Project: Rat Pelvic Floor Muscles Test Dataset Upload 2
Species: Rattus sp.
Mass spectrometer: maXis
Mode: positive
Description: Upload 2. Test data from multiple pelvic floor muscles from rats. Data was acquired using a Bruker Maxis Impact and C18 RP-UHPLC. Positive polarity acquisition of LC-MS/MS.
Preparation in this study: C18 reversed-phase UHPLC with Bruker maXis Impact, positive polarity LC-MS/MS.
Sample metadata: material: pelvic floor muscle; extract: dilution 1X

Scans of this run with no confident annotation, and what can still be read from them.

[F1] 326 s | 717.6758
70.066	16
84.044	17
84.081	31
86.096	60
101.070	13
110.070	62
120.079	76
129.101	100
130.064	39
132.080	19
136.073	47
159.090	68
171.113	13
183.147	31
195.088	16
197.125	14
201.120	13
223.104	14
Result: Fragments with one fitting formula: 132.080 C9H10N+, 130.064 C9H8N+, 101.070 C4H9N2O+, 86.096 C5H12N+, 84.081 C5H10N+, 84.044 C4H6NO+, 70.066 C4H8N+. No formula scored well. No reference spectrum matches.

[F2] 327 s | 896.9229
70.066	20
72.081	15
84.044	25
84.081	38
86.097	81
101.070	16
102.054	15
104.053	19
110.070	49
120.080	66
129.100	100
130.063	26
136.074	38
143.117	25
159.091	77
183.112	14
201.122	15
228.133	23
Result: Fragments with one fitting formula: 102.054 C4H8NO2+, 101.070 C4H9N2O+, 86.097 C5H12N+, 84.081 C5H10N+, 84.044 C4H6NO+, 72.081 C4H10N+. No formula scored well. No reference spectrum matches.

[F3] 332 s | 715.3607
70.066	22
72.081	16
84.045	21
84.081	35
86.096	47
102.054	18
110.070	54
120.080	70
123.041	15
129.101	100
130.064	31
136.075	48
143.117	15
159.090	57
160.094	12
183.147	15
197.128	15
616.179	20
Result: Fragments with one fitting formula: 102.054 C4H8NO2+, 86.096 C5H12N+, 84.081 C5H10N+, 84.045 C4H6NO+, 72.081 C4H10N+. No formula scored well. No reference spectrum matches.

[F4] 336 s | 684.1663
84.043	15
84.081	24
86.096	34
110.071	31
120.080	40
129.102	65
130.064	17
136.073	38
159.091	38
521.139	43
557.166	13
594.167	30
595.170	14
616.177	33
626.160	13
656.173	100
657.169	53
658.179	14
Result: Precursor loses CO to 656.173. Fragments with one fitting formula: 130.064 C9H8N+, 129.102 C6H13N2O+, 86.096 C5H12N+, 84.081 C5H10N+. No formula scored well. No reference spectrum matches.

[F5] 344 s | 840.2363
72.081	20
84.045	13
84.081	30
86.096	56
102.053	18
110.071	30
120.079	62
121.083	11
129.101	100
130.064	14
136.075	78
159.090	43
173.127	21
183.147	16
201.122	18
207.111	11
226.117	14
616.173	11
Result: Fragments with one fitting formula: 159.090 C10H11N2+, 130.064 C9H8N+, 102.053 C4H8NO2+, 86.096 C5H12N+, 84.081 C5H10N+, 84.045 C4H6NO+, 72.081 C4H10N+. No formula scored well. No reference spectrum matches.

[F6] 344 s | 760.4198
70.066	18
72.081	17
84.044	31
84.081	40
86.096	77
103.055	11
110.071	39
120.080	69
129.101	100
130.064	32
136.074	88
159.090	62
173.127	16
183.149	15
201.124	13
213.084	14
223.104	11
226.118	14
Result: Fragments with one fitting formula: 103.055 C8H7+, 86.096 C5H12N+, 84.081 C5H10N+, 84.044 C4H6NO+, 72.081 C4H10N+, 70.066 C4H8N+. No formula scored well. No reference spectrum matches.

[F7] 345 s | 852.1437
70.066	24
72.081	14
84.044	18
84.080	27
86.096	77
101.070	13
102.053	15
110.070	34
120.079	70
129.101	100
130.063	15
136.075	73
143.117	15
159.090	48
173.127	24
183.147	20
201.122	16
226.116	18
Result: Fragments with one fitting formula: 102.053 C4H8NO2+, 101.070 C4H9N2O+, 86.096 C5H12N+, 84.080 C5H10N+, 84.044 C4H6NO+, 72.081 C4H10N+. No formula scored well. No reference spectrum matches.

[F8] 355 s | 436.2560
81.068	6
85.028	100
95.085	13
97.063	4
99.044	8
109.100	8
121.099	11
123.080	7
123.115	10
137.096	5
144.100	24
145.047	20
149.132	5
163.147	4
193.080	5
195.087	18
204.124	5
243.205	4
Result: Fragments with one fitting formula: 109.100 C8H13+, 95.085 C7H11+, 85.028 C4H5O2+. No formula scored well. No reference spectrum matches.
